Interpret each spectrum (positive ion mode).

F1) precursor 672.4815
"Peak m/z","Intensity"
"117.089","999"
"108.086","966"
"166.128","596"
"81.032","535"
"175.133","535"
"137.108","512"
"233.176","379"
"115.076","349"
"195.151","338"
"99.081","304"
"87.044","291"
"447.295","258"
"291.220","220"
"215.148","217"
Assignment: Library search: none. No confident formula. Low-mass fragments fit 137.108 C8H13N2+, 87.044 C4H7O2+. Observed at 8.5 min.

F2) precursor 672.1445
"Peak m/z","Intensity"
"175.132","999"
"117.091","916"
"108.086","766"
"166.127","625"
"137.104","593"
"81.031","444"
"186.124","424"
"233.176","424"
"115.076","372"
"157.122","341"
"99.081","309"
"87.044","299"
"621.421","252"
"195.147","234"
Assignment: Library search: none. No confident formula. Low-mass fragments fit 87.044 C4H7O2+. Observed at 8.6 min.

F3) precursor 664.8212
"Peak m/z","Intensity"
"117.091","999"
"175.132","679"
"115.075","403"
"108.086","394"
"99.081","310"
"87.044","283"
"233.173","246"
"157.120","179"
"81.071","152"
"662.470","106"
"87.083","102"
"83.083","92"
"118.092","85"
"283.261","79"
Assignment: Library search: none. No confident formula. Low-mass fragments fit 87.044 C4H7O2+, 81.071 C6H9+. Observed at 8.6 min.

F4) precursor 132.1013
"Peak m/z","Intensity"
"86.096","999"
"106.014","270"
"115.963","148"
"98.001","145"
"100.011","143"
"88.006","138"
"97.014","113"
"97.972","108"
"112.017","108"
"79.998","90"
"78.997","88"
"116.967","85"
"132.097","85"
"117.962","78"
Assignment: The ion is C6H14NO2+. This scan alone may not settle the call. Some main peaks are unassigned, so the spectrum may be mixed. Observed at 8.6 min.

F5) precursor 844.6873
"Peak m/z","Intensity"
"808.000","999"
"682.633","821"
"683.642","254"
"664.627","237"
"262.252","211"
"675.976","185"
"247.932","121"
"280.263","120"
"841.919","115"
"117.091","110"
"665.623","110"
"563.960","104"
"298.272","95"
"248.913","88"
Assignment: The ion is C48H94NO10+. Observed at 8.7 min.
Annotated peaks: 682.633 = C42H84NO5+ loss of C6H10O5; 665.623 = C46H81O2+ loss of C2H13NO8; 664.627 = C42H82NO4+ loss of C6H12O6; 280.263 = C18H34NO+; 262.252 = C18H32N+; 117.091 = C6H13O2+

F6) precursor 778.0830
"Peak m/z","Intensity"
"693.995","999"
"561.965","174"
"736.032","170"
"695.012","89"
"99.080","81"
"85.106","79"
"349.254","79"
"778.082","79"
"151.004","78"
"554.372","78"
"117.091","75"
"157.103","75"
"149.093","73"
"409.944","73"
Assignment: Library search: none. No confident formula. Mass differences fit C3H6 to 736.032. Low-mass fragments fit 157.103 C12H13+. Observed at 8.7 min.

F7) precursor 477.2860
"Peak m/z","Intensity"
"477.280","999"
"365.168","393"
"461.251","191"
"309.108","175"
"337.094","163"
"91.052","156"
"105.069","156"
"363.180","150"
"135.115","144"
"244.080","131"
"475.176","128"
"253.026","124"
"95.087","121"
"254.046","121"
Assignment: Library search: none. No confident formula. Low-mass fragments fit 95.087 C7H11+. Observed at 8.8 min.

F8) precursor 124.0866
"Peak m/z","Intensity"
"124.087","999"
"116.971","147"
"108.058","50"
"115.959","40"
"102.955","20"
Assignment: The ion is C6H10N3+. This scan alone may not settle the call. Observed at 8.8 min.

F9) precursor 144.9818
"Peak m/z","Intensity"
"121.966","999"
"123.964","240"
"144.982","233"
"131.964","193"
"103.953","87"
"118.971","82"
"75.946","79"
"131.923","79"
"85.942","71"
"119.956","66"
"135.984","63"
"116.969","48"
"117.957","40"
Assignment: Likely inorganic or metal-containing ion. Observed at 8.9 min.

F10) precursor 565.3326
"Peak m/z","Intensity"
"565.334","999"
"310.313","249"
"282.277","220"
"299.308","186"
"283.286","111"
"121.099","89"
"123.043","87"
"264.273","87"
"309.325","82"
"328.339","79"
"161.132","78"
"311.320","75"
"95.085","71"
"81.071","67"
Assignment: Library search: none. No confident formula. Low-mass fragments fit 95.085 C7H11+, 81.071 C6H9+. Observed at 8.9 min.

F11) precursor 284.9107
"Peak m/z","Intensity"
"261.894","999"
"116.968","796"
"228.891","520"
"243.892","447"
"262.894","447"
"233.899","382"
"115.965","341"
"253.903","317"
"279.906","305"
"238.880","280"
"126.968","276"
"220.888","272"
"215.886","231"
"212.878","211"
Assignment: Likely inorganic or metal-containing ion. This scan alone may not settle the call. Observed at 8.9 min.

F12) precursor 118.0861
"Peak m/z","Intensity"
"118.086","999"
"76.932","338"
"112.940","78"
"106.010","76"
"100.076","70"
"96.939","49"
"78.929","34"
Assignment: Tentative composition C5H12NO2+. Observed at 8.9 min.

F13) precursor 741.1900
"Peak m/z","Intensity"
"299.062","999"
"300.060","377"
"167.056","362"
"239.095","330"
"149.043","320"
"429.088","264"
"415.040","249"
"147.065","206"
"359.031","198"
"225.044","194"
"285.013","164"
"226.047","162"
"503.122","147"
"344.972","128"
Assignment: Likely siloxane background ion. Observed at 9.0 min.

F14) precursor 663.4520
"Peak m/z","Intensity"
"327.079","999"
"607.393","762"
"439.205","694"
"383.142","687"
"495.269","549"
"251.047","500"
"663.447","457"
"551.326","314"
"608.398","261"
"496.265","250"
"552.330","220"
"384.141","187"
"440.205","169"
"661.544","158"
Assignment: The ion is C42H64O4P+. This scan alone may not settle the call. Observed at 9.0 min.
Annotated peaks: 607.393 = C38H56O4P+ loss of C4H8; 551.326 = C34H48O4P+ loss of C8H16; 495.269 = C30H40O4P+ loss of C12H24; 439.205 = C26H32O4P+; 383.142 = C22H24O4P+; 251.047 = C12H12O4P+

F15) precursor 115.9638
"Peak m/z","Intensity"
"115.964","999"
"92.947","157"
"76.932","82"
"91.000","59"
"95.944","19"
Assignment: Likely inorganic or metal-containing ion. This scan alone may not settle the call. Observed at 9.1 min.

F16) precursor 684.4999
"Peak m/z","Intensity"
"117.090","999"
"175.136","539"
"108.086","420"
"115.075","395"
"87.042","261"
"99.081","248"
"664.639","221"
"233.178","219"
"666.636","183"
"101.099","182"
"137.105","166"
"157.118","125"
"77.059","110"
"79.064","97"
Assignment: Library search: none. No confident formula. Low-mass fragments fit 77.059 C3H9O2+. Observed at 9.1 min.

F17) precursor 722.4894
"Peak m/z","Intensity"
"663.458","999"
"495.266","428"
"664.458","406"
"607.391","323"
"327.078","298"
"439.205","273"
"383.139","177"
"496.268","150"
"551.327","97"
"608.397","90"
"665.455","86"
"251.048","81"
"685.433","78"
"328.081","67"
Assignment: Tentative composition C44H69NO5P+. Observed at 9.1 min.
Annotated peaks: 664.458 = C42H65O4P+•; 663.458 = C42H64O4P+ loss of C2H5NO; 607.391 = C38H56O4P+ loss of C6H13NO; 551.327 = C34H48O4P+ loss of C10H21NO; 495.266 = C30H40O4P+; 439.205 = C26H32O4P+; 383.139 = C22H24O4P+; 327.078 = C18H16O4P+

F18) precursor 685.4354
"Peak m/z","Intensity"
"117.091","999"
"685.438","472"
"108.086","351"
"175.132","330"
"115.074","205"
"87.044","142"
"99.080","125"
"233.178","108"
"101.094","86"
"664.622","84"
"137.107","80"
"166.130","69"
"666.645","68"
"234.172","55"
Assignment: Tentative composition C42H63NaO4P+. Another ion of the same compound would help confirm this. Observed at 9.1 min.

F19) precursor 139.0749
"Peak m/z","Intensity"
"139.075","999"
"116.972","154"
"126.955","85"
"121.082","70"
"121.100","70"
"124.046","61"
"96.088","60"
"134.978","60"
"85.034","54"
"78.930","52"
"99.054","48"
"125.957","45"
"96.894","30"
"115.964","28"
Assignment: The ion is C8H11O2+. This scan alone may not settle the call. Observed at 9.2 min.

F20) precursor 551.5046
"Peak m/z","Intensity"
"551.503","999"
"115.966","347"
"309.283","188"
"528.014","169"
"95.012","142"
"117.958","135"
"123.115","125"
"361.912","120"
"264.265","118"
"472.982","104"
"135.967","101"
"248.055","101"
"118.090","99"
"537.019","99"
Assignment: The ion is C35H67O4+. This scan alone may not settle the call. Some main peaks are unassigned, so the spectrum may be mixed. Observed at 9.2 min.

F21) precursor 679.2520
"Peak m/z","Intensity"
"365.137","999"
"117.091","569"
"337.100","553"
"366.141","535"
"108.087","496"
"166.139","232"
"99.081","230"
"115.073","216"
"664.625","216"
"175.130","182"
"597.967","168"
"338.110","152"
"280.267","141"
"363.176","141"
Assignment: Tentative composition C36H35N6O8+. This scan alone may not settle the call. Observed at 9.3 min.
Annotated peaks: 366.141 = C15H20N5O6+; 338.110 = C13H16N5O6+; 117.091 = C6H13O2+; 99.081 = C6H11O+

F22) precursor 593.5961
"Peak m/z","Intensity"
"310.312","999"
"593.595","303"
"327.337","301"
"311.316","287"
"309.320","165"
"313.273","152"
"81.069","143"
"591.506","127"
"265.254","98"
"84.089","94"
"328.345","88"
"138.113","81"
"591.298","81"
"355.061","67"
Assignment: Tentative composition C38H77N2O2+. Observed at 9.3 min.
Ranked candidates for C38H76N2O2 [M+H]+: CCCCCCCCCCCCCCCCCC(=O)NCCNC(=O)CCCCCCCCCCCCCCCCC, p=0.45; other, p=0.55
Annotated peaks: 593.595 = C38H77N2O2+ (precursor); 327.337 = C20H43N2O+; 310.312 = C20H40NO+; 265.254 = C18H33O+

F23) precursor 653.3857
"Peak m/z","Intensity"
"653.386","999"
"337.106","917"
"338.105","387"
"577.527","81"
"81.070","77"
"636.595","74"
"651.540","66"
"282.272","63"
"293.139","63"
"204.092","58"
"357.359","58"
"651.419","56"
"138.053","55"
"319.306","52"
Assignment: Tentative composition C35H57O11+. This scan alone may not settle the call. Observed at 9.3 min.
Annotated peaks: 653.386 = C35H57O11+ (precursor); 337.106 = C20H17O5+; 293.139 = C16H21O5+; 81.070 = C6H9+

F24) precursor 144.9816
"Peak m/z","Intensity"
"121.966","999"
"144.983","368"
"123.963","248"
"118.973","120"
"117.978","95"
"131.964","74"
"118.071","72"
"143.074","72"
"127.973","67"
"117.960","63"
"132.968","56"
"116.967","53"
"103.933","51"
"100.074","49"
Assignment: Likely inorganic or metal-containing ion. Observed at 9.4 min.

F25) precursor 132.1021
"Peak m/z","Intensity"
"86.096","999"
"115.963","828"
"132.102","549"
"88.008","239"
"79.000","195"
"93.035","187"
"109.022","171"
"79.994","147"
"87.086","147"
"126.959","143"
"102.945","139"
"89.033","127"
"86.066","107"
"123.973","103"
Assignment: Likely formula C6H13NO2 ([M+H]+, ion C6H14NO2+). Some main peaks are unassigned, so the spectrum may be mixed. Observed at 9.4 min.

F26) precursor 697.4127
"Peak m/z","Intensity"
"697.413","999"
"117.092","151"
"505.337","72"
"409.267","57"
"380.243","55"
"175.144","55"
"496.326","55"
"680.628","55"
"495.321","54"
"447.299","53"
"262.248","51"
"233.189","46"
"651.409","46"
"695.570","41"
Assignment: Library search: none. No confident formula. Mass differences fit CH2O2 to 651.409. Low-mass fragments fit 117.092 C6H13O2+. Observed at 9.4 min.

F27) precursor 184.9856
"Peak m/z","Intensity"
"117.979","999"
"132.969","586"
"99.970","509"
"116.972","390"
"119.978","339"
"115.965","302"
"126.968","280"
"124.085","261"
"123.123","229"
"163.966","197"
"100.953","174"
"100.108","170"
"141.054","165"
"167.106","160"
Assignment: Likely inorganic or metal-containing ion. This scan alone may not settle the call. Observed at 9.4 min.

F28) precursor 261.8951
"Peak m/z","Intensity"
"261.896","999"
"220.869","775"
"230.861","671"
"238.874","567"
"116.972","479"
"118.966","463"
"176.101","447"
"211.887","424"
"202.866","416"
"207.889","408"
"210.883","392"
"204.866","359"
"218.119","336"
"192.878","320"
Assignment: Tentative composition C4H2BrNNaO6+. This scan alone may not settle the call. Some main peaks are unassigned, so the spectrum may be mixed. Observed at 9.5 min.

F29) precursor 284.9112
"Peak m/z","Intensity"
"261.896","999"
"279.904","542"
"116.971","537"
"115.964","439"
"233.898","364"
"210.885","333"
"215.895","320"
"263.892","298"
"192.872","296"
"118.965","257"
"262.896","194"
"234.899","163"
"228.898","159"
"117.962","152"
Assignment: Likely inorganic or metal-containing ion. This scan alone may not settle the call. Observed at 9.5 min.

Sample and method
Acquired on: maXis
This injection: run type: blank
Project: CMI - UVA Fecal Metabolomics 10.11.2018
Keywords: CMI, GNPS, Fecal, Metabolomics
Repository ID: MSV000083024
